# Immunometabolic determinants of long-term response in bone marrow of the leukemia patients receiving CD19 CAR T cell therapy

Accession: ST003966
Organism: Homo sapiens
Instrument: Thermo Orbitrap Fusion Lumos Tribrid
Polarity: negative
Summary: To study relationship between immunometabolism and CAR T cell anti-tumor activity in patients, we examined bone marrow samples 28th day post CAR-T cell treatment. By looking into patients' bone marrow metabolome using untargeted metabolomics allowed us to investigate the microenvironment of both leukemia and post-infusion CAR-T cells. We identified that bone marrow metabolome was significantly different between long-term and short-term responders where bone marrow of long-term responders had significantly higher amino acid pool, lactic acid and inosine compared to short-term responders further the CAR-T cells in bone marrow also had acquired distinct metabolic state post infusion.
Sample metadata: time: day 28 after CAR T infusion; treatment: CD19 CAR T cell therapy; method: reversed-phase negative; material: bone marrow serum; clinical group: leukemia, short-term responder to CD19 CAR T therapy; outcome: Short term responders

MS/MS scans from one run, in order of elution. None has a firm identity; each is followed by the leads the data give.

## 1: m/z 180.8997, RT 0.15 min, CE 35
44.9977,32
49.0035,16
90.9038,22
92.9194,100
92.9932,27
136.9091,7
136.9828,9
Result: Likely inorganic or metal-containing ion. Confidence 0.80.

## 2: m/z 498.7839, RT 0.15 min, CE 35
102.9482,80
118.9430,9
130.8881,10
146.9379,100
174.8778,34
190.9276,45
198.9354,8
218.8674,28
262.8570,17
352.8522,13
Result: Likely inorganic or metal-containing ion. Confidence 0.80.

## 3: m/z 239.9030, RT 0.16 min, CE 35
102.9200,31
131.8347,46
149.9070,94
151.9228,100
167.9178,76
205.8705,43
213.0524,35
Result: Probably not a sample metabolite as such: iron adduct ion, FeC3H4O7S-. Confidence 0.80.

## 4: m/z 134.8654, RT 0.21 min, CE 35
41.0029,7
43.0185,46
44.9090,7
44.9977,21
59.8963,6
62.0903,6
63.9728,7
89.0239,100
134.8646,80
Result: No formula scored well. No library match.

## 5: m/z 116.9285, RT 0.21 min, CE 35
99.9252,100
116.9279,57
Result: Likely inorganic or metal-containing ion. This scan alone may not settle the call. Confidence 0.78.

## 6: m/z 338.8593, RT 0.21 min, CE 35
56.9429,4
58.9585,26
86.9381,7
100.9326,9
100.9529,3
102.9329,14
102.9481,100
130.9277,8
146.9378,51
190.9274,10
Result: Likely inorganic or metal-containing ion. Confidence 0.80.

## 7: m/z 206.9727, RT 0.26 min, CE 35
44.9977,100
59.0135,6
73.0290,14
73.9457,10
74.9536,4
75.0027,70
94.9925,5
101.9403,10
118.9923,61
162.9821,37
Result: Losses from the precursor: CO2 to 162.9821. No formula scored well. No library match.

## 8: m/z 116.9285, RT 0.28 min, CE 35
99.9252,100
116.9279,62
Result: Likely inorganic or metal-containing ion. This scan alone may not settle the call. Confidence 0.78.

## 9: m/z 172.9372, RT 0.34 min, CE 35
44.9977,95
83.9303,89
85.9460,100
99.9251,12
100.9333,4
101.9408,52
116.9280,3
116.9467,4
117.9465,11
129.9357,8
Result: Likely inorganic or metal-containing ion. Confidence 0.80.

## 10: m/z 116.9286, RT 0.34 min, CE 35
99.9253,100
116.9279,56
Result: Likely inorganic or metal-containing ion. This scan alone may not settle the call. Confidence 0.78.

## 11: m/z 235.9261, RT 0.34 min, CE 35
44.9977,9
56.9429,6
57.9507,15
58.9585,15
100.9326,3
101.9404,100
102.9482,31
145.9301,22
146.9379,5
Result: Likely inorganic or metal-containing ion. Confidence 0.80.

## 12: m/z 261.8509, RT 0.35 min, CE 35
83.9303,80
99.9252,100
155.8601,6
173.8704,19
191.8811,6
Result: Likely inorganic or metal-containing ion. Confidence 0.80.

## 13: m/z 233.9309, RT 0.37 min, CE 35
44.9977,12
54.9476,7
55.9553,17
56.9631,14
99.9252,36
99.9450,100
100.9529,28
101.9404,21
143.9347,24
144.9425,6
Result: Likely inorganic or metal-containing ion. Confidence 0.80.

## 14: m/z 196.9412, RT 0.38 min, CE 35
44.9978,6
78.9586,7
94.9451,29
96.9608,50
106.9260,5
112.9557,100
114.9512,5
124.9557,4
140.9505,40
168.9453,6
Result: Likely inorganic or metal-containing ion. Confidence 0.80.

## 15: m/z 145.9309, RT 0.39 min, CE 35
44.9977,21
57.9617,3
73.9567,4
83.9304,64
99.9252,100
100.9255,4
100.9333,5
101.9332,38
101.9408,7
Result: Likely inorganic or metal-containing ion. Confidence 0.80.
